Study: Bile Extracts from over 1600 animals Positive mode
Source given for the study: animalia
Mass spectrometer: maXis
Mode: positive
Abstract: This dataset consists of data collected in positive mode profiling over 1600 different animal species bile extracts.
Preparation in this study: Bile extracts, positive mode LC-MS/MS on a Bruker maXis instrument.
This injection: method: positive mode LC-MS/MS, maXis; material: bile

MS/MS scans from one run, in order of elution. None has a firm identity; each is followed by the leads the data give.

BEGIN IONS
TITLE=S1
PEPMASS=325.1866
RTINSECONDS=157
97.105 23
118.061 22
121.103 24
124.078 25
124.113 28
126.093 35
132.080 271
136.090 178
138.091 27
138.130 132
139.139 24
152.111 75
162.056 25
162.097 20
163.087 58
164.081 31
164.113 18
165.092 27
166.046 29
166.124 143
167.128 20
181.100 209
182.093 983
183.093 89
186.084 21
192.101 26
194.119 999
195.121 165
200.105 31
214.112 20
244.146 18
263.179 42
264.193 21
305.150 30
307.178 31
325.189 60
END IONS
Small ions: 166.124 C10H16NO+. Formula candidates: C15H25N4O4+ (60% of fragment height).

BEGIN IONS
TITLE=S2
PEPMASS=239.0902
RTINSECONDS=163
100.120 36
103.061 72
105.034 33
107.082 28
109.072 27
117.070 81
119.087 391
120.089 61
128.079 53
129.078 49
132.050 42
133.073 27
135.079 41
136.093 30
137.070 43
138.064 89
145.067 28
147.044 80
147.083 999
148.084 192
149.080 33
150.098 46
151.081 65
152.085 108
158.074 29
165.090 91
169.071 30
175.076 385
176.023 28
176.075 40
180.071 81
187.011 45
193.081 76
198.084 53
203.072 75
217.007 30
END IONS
Precursor loses CH2O2 + H2O to 175.076. Ion formula C12H15O5+; adduct and structure open. Much of the strong signal is not assigned to this ion.

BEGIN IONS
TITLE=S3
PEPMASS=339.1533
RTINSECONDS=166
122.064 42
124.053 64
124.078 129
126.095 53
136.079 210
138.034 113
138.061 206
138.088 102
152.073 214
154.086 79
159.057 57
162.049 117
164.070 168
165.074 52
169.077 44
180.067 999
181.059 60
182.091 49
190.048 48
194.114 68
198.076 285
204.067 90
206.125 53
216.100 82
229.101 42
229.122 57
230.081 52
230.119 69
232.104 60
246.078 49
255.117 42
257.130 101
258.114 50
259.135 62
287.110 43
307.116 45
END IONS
Tentative composition C16H23N2O6+.

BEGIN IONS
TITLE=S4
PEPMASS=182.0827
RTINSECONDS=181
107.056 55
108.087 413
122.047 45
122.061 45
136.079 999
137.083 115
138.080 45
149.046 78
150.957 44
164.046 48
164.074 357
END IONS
Precursor loses H2O to 164.074, CH2O2 to 136.079.

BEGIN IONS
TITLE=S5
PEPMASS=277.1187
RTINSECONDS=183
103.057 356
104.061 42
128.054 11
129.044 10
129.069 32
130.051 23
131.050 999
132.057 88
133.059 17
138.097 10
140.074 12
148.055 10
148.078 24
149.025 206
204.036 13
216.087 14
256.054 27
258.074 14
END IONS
Likely formula C14H16N2O4 ([M+H]+, ion C14H17N2O4+). A better scan would help confirm this. Confidence 0.75.

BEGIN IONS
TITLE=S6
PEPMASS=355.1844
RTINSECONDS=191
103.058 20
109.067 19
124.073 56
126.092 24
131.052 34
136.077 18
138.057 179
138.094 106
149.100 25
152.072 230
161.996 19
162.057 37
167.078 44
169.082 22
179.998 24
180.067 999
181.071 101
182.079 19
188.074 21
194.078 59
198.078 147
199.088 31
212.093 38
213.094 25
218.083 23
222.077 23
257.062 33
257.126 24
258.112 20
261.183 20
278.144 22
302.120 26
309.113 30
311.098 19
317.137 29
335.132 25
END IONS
Tentative composition C17H27N2O6+. Confidence 0.55.

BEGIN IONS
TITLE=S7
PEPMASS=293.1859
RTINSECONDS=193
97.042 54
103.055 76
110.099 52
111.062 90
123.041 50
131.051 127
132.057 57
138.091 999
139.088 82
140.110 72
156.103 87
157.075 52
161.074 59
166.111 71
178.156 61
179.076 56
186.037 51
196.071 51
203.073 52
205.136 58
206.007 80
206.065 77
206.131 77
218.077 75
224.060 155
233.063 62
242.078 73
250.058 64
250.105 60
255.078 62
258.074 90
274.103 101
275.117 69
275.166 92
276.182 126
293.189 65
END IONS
Tentative composition C19H26NaO+. Another ion of the same compound would help confirm this. Much of the strong signal is not assigned to this ion.

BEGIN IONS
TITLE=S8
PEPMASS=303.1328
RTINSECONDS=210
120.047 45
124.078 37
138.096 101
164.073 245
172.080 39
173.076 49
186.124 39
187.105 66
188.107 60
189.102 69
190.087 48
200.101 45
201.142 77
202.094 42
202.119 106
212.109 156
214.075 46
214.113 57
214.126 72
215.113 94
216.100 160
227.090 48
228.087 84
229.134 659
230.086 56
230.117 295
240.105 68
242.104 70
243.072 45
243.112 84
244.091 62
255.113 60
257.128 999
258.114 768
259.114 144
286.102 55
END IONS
Precursor loses CH3NO to 258.114, CH2O2 to 257.128, C2H2O3 to 229.134. Likely formula C16H18N2O4 ([M+H]+, ion C16H19N2O4+). A better scan would help confirm this. Confidence 0.86.

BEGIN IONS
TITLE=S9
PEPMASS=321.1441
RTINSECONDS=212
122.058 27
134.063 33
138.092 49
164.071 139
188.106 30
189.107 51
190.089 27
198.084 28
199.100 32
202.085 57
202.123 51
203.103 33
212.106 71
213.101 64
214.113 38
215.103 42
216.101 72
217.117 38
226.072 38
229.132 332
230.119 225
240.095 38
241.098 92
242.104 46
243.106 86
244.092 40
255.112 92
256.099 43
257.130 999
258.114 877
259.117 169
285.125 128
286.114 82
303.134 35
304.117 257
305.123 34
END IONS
Precursor loses 2 H2O to 285.125, CH2O2 + H2O to 257.130. Likely formula C16H20N2O5 ([M+H]+, ion C16H21N2O5+). Confidence 0.78.

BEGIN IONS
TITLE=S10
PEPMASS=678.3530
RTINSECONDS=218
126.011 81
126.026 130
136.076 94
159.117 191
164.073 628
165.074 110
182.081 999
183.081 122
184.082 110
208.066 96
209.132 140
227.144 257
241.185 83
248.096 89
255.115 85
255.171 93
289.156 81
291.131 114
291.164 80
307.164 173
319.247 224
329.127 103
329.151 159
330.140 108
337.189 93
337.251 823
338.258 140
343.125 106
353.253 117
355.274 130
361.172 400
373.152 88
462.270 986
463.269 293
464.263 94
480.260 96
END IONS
Small ions: 159.117 C12H15+, 136.076 C8H10NO+.

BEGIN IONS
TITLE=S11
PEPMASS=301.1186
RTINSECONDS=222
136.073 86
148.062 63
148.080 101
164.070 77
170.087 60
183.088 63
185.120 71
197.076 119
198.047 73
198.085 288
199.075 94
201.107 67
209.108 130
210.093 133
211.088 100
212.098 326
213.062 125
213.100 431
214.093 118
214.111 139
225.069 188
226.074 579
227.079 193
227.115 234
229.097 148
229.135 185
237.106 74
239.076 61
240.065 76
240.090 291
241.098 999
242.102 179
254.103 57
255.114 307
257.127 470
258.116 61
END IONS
Precursor loses CH2O2 to 255.114. Likely formula C16H16N2O4 ([M+H]+, ion C16H17N2O4+). Confidence 0.73.

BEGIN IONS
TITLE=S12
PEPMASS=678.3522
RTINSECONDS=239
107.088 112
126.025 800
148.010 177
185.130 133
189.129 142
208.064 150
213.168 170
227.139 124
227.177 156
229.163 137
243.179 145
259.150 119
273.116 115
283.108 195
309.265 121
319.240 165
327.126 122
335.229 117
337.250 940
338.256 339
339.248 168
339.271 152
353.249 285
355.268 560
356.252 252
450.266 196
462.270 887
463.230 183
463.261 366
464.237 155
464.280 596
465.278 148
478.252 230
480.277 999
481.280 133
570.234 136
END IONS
Tentative composition C32H56NO12S+. Confidence 0.53.

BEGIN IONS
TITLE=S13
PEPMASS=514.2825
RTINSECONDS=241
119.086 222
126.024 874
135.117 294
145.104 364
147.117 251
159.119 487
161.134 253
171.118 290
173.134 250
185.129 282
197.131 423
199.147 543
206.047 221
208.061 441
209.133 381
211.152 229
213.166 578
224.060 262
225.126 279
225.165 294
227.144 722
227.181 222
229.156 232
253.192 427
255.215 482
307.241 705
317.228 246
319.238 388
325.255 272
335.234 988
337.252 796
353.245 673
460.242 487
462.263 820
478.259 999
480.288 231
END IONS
Ion formula C26H44NO7S+; adduct and structure open. A better scan would help confirm this.

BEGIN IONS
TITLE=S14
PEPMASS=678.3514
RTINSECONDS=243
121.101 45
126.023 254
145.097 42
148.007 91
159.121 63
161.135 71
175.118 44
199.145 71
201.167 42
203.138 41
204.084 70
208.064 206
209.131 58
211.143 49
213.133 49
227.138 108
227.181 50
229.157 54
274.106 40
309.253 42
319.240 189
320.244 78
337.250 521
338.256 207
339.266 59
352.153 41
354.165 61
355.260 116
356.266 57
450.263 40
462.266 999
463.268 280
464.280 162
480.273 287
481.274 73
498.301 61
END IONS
Tentatively CC(CCC(=O)NCCS(=O)(=O)O)C1CCC2C3C(O)CC4CC(OC5OC(CO)C(O)C(O)C5O)CCC4(C)C3CC(O)C12C or a related isomer (C32H55NO12S, [M+H]+). Class: Steroids and steroid derivatives. Confidence 0.52.
Structure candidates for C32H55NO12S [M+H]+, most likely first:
  CC(CCC(=O)NCCS(=O)(=O)O)C1CCC2C3C(O)CC4CC(OC5OC(CO)C(O)C(O)C5O)CCC4(C)C3CC(O)C12C (0.43)
  not listed (0.57)

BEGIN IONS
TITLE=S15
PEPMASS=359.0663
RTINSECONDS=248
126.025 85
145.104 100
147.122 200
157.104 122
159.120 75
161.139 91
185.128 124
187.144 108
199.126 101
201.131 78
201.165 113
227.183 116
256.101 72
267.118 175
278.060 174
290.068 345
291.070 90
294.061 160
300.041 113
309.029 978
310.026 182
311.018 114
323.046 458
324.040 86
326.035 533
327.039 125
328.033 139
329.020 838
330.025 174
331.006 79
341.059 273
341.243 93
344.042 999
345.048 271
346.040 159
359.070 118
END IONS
Precursor loses H2O to 341.059, 2 H2O to 323.046. Formula candidates: C20H11N2O5+ (47% of fragment height).
